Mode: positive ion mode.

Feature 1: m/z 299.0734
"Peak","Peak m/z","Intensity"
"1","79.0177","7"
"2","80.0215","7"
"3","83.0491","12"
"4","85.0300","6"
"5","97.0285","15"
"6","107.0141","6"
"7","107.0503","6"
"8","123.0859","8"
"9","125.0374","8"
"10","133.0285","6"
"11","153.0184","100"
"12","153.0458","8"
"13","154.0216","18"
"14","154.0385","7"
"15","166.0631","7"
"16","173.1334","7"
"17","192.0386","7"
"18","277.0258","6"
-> Ion formula probably C13H15O8+. A better scan would help confirm this. Estimated probability 0.74. Observed at 546 s.
Peaks:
- 153.0184 C7H5O4+ loss of C6H10O4
- 133.0285 C8H5O2+ loss of C5H10O6
- 97.0285 C5H5O2+
- 83.0491 C5H7O+
- 79.0177 C5H3O+

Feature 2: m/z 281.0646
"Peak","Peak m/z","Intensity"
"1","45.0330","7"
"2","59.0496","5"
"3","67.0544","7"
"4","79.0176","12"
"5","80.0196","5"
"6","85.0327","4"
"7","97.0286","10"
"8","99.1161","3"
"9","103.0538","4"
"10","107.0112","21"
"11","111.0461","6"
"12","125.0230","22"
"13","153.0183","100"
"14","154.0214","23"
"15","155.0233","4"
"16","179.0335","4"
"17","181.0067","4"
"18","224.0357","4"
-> Ion C13H13O7+, likely [M+H]+ of C13H12O7; structure open. Likely class: Benzene and substituted derivatives. Estimated probability 0.72. Observed at 550 s.
Peaks:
- 153.0183 C7H5O4+ loss of C6H8O3
- 125.0230 C6H5O3+ loss of C7H8O4
- 103.0538 C8H7+ loss of C5H6O7
- 97.0286 C5H5O2+ loss of C8H8O5
- 79.0176 C5H3O+
- 67.0544 C5H7+
- 59.0496 C3H7O+
- 45.0330 C2H5O+

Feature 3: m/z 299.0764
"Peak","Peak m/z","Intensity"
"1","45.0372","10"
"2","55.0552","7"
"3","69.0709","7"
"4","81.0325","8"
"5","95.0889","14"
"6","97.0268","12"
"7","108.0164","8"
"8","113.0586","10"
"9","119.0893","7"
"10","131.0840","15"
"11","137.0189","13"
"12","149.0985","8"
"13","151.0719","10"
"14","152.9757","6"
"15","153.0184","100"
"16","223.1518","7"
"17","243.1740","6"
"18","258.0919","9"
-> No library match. Formula: undetermined. Mass differences fit C6H10O4 to 153.0184. Observed at 561 s.

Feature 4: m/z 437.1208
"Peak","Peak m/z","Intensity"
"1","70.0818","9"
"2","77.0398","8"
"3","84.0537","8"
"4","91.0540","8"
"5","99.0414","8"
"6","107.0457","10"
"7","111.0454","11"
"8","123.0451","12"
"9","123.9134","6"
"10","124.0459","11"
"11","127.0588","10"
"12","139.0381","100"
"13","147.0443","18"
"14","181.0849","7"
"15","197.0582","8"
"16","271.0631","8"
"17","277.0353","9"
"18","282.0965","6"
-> Ion formula probably C24H21O8+. Estimated probability 0.61. Observed at 570 s.
Structure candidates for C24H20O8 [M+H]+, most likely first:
- Epigallocatechin 3-O-cinnamate, O=C(C=Cc1ccccc1)OC1Cc2c(O)cc(O)cc2OC1c1cc(O)c(O)c(O)c1 (0.13)
- COC(=O)c1ccc(COc2ccc3c(c2)OC(=Cc2cccc(OC)c2OC)C3=O)o1 (0.03)
- something else (0.84)
Peaks:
- 181.0849 C10H13O3+
- 147.0443 C9H7O2+
- 139.0381 C7H7O3+
- 91.0540 C7H7+

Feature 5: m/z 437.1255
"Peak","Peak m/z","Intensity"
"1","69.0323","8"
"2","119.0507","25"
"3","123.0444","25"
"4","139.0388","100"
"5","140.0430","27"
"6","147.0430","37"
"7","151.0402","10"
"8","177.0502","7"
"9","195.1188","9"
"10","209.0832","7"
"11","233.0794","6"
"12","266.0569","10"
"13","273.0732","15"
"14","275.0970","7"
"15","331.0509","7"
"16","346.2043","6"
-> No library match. Formula: undetermined. By mass alone: 139.0388 C7H7O3+, 123.0444 C7H7O2+. Observed at 571 s.

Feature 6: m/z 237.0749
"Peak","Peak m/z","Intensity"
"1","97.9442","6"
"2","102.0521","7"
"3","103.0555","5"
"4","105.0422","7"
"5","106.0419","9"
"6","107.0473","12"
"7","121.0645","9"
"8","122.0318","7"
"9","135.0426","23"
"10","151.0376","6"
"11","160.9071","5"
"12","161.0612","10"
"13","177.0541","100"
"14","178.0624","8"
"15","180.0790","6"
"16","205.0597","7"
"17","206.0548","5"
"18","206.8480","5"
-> Ion C12H13O5+, likely [M+H]+ of C12H12O5; structure open. A better scan would help confirm this. Estimated probability 0.91. Observed at 573 s.
Peaks:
- 177.0541 C10H9O3+ loss of C2H4O2
- 121.0645 C8H9O+ loss of C4H4O4

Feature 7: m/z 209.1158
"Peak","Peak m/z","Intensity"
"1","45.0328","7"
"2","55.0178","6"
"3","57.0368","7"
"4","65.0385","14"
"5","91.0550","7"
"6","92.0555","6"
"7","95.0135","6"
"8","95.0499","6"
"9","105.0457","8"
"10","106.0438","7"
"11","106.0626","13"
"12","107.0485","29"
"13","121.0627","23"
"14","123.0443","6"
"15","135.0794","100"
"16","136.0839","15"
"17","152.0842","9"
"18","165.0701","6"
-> Ion formula probably C12H17O3+. Estimated probability 0.66. Observed at 632 s.
Peaks:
- 135.0794 C9H11O+ loss of C3H6O2
- 123.0443 C7H7O2+ loss of C5H10O
- 107.0485 C7H7O+ loss of C5H10O2
- 95.0499 C6H7O+ loss of C6H10O2
- 95.0135 C5H3O2+ loss of C7H14O
- 91.0550 C7H7+ loss of C5H10O3
- 65.0385 C5H5+ loss of C7H12O3
- 55.0178 C3H3O+ loss of C9H14O2
- 45.0328 C2H5O+ loss of C10H12O2

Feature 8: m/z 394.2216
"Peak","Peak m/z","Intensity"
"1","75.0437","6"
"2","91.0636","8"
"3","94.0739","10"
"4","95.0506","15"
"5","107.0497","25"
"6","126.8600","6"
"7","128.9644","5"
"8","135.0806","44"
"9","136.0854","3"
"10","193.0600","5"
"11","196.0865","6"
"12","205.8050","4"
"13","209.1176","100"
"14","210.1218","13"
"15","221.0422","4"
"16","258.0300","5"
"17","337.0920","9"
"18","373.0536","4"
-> [M+NH4]+ of C21H28O6, probably Bisphenol A bis(2,3-dihydroxypropyl) ether, CC(C)(c1ccc(OCC(O)CO)cc1)c1ccc(OCC(O)CO)cc1. A better scan would help confirm this. Estimated probability 0.78. Observed at 632 s.
Structure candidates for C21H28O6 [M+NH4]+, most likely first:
- Bisphenol A bis(2,3-dihydroxypropyl) ether, CC(C)(c1ccc(OCC(O)CO)cc1)c1ccc(OCC(O)CO)cc1 (0.78)
- something else (0.22)
Peaks:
- 209.1176 C12H17O3+ (piece *C(C)(C)c1ccc(OCC(O)CO)cc1)
- 135.0806 C9H11O+
- 107.0497 C7H7O+
- 75.0437 C3H7O2+

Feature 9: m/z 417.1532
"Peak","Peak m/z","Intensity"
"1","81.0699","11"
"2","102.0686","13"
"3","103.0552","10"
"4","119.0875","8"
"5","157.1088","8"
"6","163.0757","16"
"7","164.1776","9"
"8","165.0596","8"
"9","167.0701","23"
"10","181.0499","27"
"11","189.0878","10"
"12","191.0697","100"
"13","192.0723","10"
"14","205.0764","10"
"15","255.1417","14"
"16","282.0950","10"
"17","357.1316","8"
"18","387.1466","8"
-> Ion formula probably C22H25O8+. Estimated probability 0.83. Observed at 633 s.
Peaks:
- 357.1316 C20H21O6+ loss of C2H4O2
- 191.0697 C11H11O3+
- 181.0499 C9H9O4+
- 167.0701 C9H11O3+
- 163.0757 C10H11O2+
- 81.0699 C6H9+

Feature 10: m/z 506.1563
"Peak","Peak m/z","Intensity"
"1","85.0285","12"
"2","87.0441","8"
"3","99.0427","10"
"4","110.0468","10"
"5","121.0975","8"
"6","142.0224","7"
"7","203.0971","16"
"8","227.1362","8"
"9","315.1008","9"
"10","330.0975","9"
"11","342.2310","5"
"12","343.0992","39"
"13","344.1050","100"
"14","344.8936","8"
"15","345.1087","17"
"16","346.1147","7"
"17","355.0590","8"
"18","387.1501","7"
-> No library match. Candidate ion formulas, none certain: C23H28N3O8S+, score 0.15. Mass differences fit C6H10O5 to 344.1050. By mass alone: 121.0975 C4H13N2O2+, 87.0441 C4H7O2+, 85.0285 C4H5O2+. Observed at 634 s.

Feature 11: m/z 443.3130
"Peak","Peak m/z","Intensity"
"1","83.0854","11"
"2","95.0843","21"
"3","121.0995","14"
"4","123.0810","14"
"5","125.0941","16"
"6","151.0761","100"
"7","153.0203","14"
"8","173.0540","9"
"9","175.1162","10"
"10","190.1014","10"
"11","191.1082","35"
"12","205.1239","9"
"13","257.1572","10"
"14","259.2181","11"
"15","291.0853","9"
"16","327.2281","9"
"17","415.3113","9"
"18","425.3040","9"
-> Ion formula probably C28H43O4+. Observed at 666 s.

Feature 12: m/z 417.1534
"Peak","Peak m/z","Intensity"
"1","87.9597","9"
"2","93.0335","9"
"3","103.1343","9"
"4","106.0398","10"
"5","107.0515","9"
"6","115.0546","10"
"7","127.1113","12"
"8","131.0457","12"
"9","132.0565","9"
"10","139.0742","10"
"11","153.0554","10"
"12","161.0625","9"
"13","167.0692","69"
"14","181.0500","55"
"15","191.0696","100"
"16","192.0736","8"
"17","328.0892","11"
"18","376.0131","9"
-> Ion formula probably C22H25O8+. Estimated probability 0.57. Observed at 669 s.
Peaks:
- 191.0696 C11H11O3+
- 181.0500 C9H9O4+
- 167.0692 C9H11O3+
- 139.0742 C8H11O2+
- 127.1113 C8H15O+
- 115.0546 C9H7+
- 93.0335 C6H5O+

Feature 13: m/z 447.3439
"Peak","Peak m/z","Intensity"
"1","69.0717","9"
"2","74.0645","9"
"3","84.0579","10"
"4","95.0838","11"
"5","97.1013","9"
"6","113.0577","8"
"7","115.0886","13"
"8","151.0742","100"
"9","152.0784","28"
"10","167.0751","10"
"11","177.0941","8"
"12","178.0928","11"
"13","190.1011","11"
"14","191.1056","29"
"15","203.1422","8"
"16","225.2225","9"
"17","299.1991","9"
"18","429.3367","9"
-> Ion formula probably C28H47O4+. Estimated probability 0.80. Observed at 677 s.
Structure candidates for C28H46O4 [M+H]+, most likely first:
- 13'-Carboxy-gamma-tocopherol, Cc1c(O)cc2c(c1C)OC(C)(CCCC(C)CCCC(C)CCCC(C)C(=O)O)CC2 (0.14)
- something else (0.86)
Peaks:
- 429.3367 C28H45O3+ loss of H2O
- 203.1422 C14H19O+
- 191.1056 C12H15O2+
- 151.0742 C9H11O2+
- 97.1013 C7H13+

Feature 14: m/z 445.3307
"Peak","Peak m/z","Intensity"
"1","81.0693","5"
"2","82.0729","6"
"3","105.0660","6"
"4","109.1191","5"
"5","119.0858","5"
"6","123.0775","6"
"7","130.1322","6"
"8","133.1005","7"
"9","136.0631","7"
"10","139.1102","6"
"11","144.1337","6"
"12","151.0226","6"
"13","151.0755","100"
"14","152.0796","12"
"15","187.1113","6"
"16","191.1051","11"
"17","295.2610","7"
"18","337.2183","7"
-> Composition C28H45O4+; not identified further. A better scan would help confirm this. Estimated probability 0.93. Observed at 683 s.
Peaks:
- 187.1113 C13H15O+
- 151.0755 C9H11O2+
- 133.1005 C10H13+
- 119.0858 C9H11+
- 81.0693 C6H9+

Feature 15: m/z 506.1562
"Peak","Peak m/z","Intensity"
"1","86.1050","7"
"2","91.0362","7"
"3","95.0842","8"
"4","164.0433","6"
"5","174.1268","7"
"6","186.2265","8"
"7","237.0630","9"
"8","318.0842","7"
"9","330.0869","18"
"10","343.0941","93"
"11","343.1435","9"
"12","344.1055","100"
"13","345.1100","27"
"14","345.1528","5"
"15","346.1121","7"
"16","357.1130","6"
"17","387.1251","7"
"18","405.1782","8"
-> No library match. Formula: undetermined. Mass differences fit C6H10O5 to 344.1055. By mass alone: 174.1268 C12H16N+. Observed at 738 s.

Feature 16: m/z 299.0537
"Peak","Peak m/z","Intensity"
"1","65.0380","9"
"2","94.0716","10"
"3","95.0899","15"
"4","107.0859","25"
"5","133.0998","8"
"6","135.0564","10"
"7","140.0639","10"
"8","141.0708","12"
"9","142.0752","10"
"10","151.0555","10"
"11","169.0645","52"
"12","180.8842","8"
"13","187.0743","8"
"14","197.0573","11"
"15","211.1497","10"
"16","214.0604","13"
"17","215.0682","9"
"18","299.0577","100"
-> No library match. Formula: undetermined. By mass alone: 65.0380 C5H5+. Observed at 758 s.

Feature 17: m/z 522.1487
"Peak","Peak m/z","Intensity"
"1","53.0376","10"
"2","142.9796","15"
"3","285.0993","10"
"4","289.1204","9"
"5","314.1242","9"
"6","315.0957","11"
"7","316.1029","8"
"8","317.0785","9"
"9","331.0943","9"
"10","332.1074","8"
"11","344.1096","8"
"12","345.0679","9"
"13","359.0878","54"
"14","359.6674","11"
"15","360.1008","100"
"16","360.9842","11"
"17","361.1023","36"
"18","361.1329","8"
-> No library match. Candidate ion formulas, none certain: C21H29N3NaO9S+, score 0.08. Observed at 785 s.

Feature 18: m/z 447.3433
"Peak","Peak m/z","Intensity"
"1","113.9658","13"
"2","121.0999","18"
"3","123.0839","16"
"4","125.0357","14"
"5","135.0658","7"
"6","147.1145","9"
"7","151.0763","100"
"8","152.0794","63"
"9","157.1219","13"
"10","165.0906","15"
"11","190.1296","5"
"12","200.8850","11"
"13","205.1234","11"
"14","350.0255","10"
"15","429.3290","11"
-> Composition C28H47O4+; not identified further. A better scan would help confirm this. Observed at 796 s.

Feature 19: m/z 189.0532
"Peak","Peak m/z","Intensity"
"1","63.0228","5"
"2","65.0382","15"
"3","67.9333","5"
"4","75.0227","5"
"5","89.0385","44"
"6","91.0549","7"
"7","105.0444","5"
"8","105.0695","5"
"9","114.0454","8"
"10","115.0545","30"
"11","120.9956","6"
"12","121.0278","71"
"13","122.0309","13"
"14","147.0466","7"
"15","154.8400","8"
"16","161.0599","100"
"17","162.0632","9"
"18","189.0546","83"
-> Likely Plumbagin, CC1=CC(=O)c2c(O)cccc2C1=O or a close isomer (C11H8O3, [M+H]+). Likely class: Naphthalenes. Estimated probability 0.74. Observed at 817 s.
Structure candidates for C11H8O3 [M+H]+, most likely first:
- Plumbagin, CC1=CC(=O)c2c(O)cccc2C1=O (0.39)
- Isoplumbagin, CC1=CC(=O)c2cccc(O)c2C1=O (0.07)
- something else (0.54)
Peaks:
- 189.0546 C11H9O3+ (precursor)
- 161.0599 C10H9O2+ loss of CO
- 121.0278 C7H5O2+ loss of C4H4O
- 115.0545 C9H7+ loss of C2H2O3
- 105.0695 C8H9+ loss of C3O3
- 91.0549 C7H7+ loss of C4H2O3
- 89.0385 C7H5+ loss of C4H4O3
- 65.0382 C5H5+ loss of C6H4O3
- 63.0228 C5H3+ loss of C6H6O3

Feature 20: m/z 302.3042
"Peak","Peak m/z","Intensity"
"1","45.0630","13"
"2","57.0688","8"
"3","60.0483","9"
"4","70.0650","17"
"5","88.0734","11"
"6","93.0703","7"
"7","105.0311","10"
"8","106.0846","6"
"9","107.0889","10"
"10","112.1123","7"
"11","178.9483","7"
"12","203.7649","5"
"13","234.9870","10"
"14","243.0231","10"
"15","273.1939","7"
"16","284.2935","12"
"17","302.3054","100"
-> Ion C18H40NO2+, likely [M+H]+ of C18H39NO2; structure open. Observed at 846 s.

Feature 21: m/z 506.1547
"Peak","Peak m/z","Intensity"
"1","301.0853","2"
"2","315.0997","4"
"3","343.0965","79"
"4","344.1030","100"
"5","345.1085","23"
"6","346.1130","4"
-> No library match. Candidate ion formulas, none certain: C21H29N3NaO8S+, score 0.13. Mass differences fit C6H10O5 to 344.1030. Observed at 857 s.

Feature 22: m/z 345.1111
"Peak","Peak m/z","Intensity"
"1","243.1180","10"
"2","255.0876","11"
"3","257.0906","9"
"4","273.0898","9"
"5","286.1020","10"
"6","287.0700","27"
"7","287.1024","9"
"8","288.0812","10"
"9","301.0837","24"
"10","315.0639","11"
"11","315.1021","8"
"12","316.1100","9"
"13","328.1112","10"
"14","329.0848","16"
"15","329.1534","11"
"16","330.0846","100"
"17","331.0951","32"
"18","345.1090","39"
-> Ion formula probably C22H17O4+. Much of the strong signal is not assigned to this ion. Observed at 857 s.

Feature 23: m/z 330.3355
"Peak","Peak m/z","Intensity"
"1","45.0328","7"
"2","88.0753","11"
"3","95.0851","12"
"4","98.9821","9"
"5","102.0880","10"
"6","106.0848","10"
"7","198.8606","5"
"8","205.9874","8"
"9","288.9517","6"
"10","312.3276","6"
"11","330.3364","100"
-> Composition C20H44NO2+; not identified further. Observed at 955 s.

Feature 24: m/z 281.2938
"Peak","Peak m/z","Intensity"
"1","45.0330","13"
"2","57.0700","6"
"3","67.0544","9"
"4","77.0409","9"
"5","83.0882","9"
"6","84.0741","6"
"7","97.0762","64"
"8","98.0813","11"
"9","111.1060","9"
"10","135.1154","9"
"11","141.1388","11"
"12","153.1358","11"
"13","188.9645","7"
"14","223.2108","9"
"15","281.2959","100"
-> Composition C18H37N2+; not identified further. A better scan would help confirm this. Observed at 959 s.

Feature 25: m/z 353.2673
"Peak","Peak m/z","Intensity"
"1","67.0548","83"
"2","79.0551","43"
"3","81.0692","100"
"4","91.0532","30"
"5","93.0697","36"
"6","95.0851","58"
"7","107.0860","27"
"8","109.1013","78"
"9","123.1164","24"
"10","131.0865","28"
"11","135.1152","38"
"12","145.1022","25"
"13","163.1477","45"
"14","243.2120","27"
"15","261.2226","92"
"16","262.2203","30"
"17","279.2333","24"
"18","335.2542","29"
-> Composition C21H37O4+; not identified further. A better scan would help confirm this. Estimated probability 0.98. Observed at 962 s.
Peaks:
- 163.1477 C12H19+ loss of C9H18O4
- 123.1164 C9H15+
- 109.1013 C8H13+
- 107.0860 C8H11+
- 95.0851 C7H11+
- 93.0697 C7H9+
- 91.0532 C7H7+
- 81.0692 C6H9+
- 67.0548 C5H7+

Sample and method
Source: Nepenthes x ventrata
Mass spectrometer: Bruker Daltonics maXis series
Study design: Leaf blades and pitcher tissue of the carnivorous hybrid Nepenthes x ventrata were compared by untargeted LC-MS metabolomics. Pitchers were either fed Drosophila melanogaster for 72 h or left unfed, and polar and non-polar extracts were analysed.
Treatment: fed Drosophila melanogaster
Time: 72 h
Extract: polar (methanol buffer)
Material: leaf blade
Method: concentrated injection, positive mode
Title: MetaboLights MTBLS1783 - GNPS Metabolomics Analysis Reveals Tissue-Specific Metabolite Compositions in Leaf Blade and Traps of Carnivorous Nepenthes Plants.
Tags: GNPS Metabolomics MetaboLights
